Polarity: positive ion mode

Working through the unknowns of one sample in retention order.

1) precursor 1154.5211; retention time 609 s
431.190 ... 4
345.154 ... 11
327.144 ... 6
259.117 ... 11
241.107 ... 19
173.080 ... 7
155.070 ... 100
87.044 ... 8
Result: Likely formula C52H80O27 ([M+NH4]+, ion C52H84NO27+).
Possible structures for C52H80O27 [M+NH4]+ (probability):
  19% CC(O)CC(=O)OC(C)CC(=O)OC(C)CC(=O)OC(C)CC(=O)OC(C)CC(=O)OC(C)CC(=O)OC(C)CC(=O)OC(C)CC(=O)OC(C)CC(=O)OC(C)CC(=O)OC(C)CC(=O)OC(C)CC(=O)OC(C)CC(=O)O (in silico)
  81% none of these
Annotated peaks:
  87.044 = C4H7O2+
  155.070 = C8H11O3+
  173.080 = C8H13O4+
  241.107 = C12H17O5+
  259.117 = C12H19O6+
  327.144 = C16H23O7+
  345.154 = C16H25O8+
  431.190 = C20H31O10+

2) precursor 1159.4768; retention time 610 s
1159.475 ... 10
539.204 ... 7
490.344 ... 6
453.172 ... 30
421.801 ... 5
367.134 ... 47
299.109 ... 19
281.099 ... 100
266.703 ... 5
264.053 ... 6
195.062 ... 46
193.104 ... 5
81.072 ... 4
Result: Likely formula C52H80O27 ([M+Na]+, ion C52H80NaO27+). Class: Carboxylic acids and derivatives. Another ion of the same compound would help confirm this.
Annotated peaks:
  195.062 = C8H12NaO4+
  281.099 = C12H18NaO6+
  299.109 = C12H20NaO7+
  453.172 = C20H30NaO10+
  1159.475 = precursor

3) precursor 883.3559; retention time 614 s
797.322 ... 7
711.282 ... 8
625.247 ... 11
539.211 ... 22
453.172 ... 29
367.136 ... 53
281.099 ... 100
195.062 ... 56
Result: Likely formula C40H60O20 ([M+Na]+, ion C40H60NaO20+). Class: Carboxylic acids and derivatives.
Possible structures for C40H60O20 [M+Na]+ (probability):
  17% CC1CC(=O)OC(C)CC(=O)OC(C)CC(=O)OC(C)CC(=O)OC(C)CC(=O)OC(C)CC(=O)OC(C)CC(=O)OC(C)CC(=O)OC(C)CC(=O)OC(C)CC(=O)O1 (in silico)
  83% none of these
Annotated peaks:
  195.062 = C8H12NaO4+
  281.099 = C12H18NaO6+
  367.136 = C16H24NaO8+
  453.172 = C20H30NaO10+
  539.211 = C26H35O12+
  797.322 = C38H53O18+

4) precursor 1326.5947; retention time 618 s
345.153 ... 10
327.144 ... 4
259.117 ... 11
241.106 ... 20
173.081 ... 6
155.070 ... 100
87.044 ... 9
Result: By mass alone: 173.081 C8H13O4+, 155.070 C8H11O3+, 87.044 C4H7O2+.

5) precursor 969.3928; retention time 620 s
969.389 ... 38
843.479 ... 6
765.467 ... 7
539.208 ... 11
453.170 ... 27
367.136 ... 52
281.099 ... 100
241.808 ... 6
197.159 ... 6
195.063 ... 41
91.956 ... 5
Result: Likely formula C44H66O22 ([M+Na]+, ion C44H66NaO22+).
Possible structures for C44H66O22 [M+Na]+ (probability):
  20% CC1CC(=O)OC(C)CC(=O)OC(C)CC(=O)OC(C)CC(=O)OC(C)CC(=O)OC(C)CC(=O)OC(C)CC(=O)OC(C)CC(=O)OC(C)CC(=O)OC(C)CC(=O)OC(C)CC(=O)O1 (in silico)
  80% none of these
Annotated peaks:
  195.063 = C8H12NaO4+
  281.099 = C12H18NaO6+
  367.136 = C16H24NaO8+
  453.170 = C29H25O5+
  539.208 = C24H36NaO12+
  969.389 = precursor

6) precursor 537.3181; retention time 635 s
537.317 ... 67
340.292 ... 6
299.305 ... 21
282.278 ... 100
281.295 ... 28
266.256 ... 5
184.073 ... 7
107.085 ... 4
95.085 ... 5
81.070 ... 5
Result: The ion is C31H46NaO6+. Another ion of the same compound would help confirm this. Much of the strong signal is not assigned to this ion.

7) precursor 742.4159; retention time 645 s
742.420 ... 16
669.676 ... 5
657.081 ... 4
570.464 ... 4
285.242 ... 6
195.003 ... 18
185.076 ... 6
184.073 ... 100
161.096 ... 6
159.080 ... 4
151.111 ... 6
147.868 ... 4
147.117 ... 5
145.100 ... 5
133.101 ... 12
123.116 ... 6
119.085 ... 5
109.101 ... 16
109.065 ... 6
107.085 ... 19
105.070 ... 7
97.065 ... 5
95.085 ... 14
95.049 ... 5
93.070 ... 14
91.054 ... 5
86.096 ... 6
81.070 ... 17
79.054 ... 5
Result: By mass alone: 151.111 C10H15O+, 147.117 C11H15+, 123.116 C9H15+, 119.085 C9H11+, 109.101 C8H13+, 109.065 C7H9O+, 107.085 C8H11+, 105.070 C8H9+, 97.065 C6H9O+, 95.085 C7H11+, 95.049 C6H7O+, 93.070 C7H9+, 86.096 C5H12N+, 81.070 C6H9+, 79.054 C6H7+.

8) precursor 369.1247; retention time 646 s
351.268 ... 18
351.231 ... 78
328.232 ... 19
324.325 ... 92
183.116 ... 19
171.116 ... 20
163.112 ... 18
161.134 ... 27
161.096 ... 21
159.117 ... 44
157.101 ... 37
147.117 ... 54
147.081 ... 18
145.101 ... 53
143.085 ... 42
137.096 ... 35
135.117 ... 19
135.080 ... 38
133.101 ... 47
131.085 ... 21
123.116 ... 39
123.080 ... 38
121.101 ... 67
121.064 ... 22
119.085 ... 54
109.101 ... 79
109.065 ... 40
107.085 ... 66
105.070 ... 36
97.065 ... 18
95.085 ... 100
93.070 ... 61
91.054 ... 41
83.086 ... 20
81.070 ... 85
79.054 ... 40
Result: Likely formula C21H21O4P ([M+H]+, ion C21H22O4P+). This scan alone may not settle the call.
Possible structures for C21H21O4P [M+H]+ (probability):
  30% Tri-o-tolyl phosphate, Cc1ccccc1OP(=O)(Oc1ccccc1C)Oc1ccccc1C
  27% Tris(4-methylphenyl) phosphate, Cc1ccc(OP(=O)(Oc2ccc(C)cc2)Oc2ccc(C)cc2)cc1
  8% Tri-m-Tolyl Phosphate, Cc1cccc(OP(=O)(Oc2cccc(C)c2)Oc2cccc(C)c2)c1
  35% none of these
Annotated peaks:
  79.054 = C6H7+
  81.070 = C6H9+
  83.086 = C6H11+
  91.054 = C7H7+
  93.070 = C7H9+
  95.085 = C7H11+
  97.065 = C6H9O+
  105.070 = C8H9+
  107.085 = C8H11+
  109.065 = C7H9O+
  109.101 = C8H13+
  119.085 = C9H11+
  121.064 = C8H9O+
  123.080 = C8H11O+
  123.116 = C9H15+
  131.085 = C10H11+
  135.080 = C9H11O+
  135.117 = C10H15+
  137.096 = C9H13O+
  143.085 = C11H11+
  147.081 = C10H11O+
  147.117 = C11H15+
  157.101 = C12H13+
  159.117 = C12H15+
  161.096 = C11H13O+
  163.112 = C11H15O+
  171.116 = C13H15+
  183.116 = C14H15+

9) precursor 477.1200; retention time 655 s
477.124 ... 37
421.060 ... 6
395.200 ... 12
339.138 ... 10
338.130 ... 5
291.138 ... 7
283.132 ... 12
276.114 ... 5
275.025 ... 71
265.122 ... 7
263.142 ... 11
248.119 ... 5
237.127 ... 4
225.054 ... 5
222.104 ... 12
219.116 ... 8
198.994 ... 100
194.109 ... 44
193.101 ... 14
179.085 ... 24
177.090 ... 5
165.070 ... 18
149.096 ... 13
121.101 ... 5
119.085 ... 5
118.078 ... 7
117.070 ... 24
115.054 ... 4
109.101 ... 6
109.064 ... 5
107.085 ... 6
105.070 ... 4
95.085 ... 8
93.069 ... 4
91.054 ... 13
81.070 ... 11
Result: By mass alone: 149.096 C10H13O+, 117.070 C9H9+, 109.101 C8H13+, 107.085 C8H11+, 95.085 C7H11+, 91.054 C7H7+, 81.070 C6H9+.

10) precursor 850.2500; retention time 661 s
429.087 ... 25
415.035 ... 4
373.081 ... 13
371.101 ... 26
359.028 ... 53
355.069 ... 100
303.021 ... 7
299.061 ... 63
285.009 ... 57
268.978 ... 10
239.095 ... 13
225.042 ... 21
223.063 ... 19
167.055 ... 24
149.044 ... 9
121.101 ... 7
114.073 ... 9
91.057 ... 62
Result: Likely siloxane background ion.

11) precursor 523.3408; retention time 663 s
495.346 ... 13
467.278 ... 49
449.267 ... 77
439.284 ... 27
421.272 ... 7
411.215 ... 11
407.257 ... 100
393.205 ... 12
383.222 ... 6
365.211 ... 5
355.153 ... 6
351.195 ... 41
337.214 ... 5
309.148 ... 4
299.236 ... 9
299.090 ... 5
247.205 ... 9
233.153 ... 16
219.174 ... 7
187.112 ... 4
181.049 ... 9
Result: Tentative composition C33H47O5+.
Annotated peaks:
  181.049 = C9H9O4+
  187.112 = C13H15O+
  219.174 = C15H23O+
  233.153 = C15H21O2+
  247.205 = C17H27O+
  299.236 = C21H31O+
  309.148 = C20H21O3+
  351.195 = C23H27O3+
  355.153 = C21H23O5+
  365.211 = C24H29O3+
  383.222 = C24H31O4+
  393.205 = C25H29O4+
  407.257 = C27H35O3+
  411.215 = C25H31O5+
  421.272 = C28H37O3+
  439.284 = C28H39O4+
  449.267 = C29H37O4+
  467.278 = C29H39O5+
  495.346 = C32H47O4+

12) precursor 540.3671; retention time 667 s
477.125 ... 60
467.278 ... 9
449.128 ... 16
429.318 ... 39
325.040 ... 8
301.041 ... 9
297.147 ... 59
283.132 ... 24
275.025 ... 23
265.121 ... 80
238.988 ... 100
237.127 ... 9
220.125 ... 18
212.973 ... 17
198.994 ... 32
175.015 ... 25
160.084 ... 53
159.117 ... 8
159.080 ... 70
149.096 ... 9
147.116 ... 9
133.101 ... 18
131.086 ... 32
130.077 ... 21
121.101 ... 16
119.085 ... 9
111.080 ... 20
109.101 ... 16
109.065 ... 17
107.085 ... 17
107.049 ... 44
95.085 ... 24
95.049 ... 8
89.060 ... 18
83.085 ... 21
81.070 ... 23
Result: Tentative composition C33H50NO5+. Another ion of the same compound would help confirm this.
Annotated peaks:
  81.070 = C6H9+
  83.085 = C6H11+
  95.049 = C6H7O+
  95.085 = C7H11+
  107.049 = C7H7O+
  107.085 = C8H11+
  109.065 = C7H9O+
  109.101 = C8H13+
  111.080 = C7H11O+
  119.085 = C9H11+
  130.077 = C10H10+•
  131.086 = C10H11+
  147.116 = C11H15+
  149.096 = C10H13O+
  159.080 = C11H11O+
  159.117 = C12H15+
  220.125 = C17H16+•
  237.127 = C17H17O+
  265.121 = C18H17O2+
  283.132 = C18H19O3+
  297.147 = C19H21O3+
  467.278 = C29H39O5+

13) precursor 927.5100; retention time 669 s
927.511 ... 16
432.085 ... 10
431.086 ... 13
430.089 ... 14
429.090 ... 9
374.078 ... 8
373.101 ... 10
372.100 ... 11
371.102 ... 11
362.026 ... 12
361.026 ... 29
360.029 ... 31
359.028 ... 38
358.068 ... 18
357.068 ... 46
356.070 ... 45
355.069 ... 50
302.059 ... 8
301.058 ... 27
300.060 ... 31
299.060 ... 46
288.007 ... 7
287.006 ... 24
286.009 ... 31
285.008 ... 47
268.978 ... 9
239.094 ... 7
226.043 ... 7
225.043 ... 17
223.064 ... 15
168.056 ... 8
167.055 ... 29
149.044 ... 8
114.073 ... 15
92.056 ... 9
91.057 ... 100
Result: By mass alone: 149.044 C5H9O5+.

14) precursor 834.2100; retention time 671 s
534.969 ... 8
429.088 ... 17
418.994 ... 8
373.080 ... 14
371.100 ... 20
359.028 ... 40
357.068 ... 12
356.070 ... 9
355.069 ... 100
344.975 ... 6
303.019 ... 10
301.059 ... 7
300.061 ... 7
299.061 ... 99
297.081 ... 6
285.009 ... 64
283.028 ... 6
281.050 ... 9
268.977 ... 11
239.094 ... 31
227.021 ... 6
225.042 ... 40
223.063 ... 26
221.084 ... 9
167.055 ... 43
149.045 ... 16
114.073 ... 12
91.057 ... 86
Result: Likely siloxane background ion.

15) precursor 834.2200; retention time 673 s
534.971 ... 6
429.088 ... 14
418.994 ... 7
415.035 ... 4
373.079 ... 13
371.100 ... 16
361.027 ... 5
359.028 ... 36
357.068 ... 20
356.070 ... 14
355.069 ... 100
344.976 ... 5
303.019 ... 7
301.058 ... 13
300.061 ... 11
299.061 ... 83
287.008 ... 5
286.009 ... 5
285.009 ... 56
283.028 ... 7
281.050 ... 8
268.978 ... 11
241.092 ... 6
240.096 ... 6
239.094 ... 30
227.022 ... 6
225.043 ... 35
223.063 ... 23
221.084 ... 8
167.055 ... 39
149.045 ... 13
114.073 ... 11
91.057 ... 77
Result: Likely siloxane background ion.
